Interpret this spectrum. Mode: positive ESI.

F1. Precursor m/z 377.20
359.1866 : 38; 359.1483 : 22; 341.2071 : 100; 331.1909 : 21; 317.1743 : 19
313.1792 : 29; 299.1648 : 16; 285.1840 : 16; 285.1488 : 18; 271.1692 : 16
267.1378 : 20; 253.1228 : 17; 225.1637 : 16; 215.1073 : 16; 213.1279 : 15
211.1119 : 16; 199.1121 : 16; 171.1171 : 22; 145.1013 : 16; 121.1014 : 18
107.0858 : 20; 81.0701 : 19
By mass alone: 171.1171 C13H15+, 145.1013 C11H13+, 121.1014 C9H13+, 107.0858 C8H11+, 81.0701 C6H9+. Elutes at 7.7 min.

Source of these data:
Source given for the study: environmental samples
Acquired on: Q Exactive
Preparation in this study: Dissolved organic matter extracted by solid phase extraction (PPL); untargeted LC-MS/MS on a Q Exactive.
Extract: solid phase extraction PPL
Setting: coral reef incubation experiment
Material: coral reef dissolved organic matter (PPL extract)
Data set: Coral reef DOM - REACTOME Hawaii 2017
